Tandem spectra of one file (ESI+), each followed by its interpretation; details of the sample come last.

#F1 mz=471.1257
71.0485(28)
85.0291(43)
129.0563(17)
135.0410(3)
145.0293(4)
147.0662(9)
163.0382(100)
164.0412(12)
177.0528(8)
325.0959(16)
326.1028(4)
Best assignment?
Reads as metal adduct ion. (p = 0.58). tR 5.9 min.

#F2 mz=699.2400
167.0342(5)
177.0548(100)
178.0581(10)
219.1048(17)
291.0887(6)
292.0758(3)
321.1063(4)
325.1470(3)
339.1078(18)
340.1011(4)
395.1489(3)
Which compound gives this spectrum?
Ion formula probably C32H43O17+. A better scan would help confirm this. (p = 0.63). tR 8.2 min.
Assigned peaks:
  167.0342: C8H7O4+
  177.0548: C10H9O3+
  339.1078: C16H19O8+

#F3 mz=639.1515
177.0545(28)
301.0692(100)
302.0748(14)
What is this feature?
[M+H]+ of C28H30O17; a weak lead is COc1cc(-c2cc(=O)c3c(O)cc(OC4OC(CO)C(O)C(O)C4OC4OC(C(=O)O)C(O)C(O)C4O)cc3o2)ccc1O or something close to it. Likely class: Flavonoids. (p = 0.50). tR 8.4 min.
Assigned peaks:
  177.0545: C10H9O3+
  301.0692: C16H13O6+
Chance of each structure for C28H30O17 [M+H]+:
  COc1cc(-c2cc(=O)c3c(O)cc(OC4OC(CO)C(O)C(O)C4OC4OC(C(=O)O)C(O)C(O)C4O)cc3o2)ccc1O 0.18
  other 0.82

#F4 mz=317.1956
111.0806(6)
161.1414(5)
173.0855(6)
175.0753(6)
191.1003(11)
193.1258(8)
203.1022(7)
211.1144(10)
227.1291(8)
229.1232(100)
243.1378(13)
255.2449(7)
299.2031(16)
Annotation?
Ion C16H29O6+, likely [M+H]+ of C16H28O6; structure open. A better scan would help confirm this. (p = 0.84). tR 12.9 min.
Assigned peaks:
  111.0806: C7H11O+
  227.1291: C12H19O4+
  229.1232: C15H17O2+

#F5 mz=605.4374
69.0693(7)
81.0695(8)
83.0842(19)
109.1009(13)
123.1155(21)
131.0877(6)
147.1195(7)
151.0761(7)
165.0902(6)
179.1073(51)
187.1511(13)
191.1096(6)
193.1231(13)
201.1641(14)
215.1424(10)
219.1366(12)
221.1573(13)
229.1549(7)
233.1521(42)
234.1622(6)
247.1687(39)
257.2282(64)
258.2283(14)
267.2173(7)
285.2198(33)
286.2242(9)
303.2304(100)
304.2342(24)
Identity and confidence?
Ion formula probably C36H61O7+. A better scan would help confirm this. (p = 0.71). tR 15.8 min.
Assigned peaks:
  69.0693: C5H9+
  81.0695: C6H9+
  83.0842: C6H11+
  109.1009: C8H13+
  123.1155: C9H15+
  151.0761: C9H11O2+
  165.0902: C10H13O2+
  179.1073: C11H15O2+
  193.1231: C12H17O2+
  201.1641: C15H21+
  215.1424: C15H19O+
  219.1366: C14H19O2+
  233.1521: C15H21O2+
  247.1687: C16H23O2+
  257.2282: C19H29+
  285.2198: C20H29O+
  303.2304: C20H31O2+

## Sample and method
Organism: Eremophila lachnocalyx
Acquired on: micrOTOF-Q II
Material: leaf extract
Setting: eremean
Phylogenetic clade: h
Project: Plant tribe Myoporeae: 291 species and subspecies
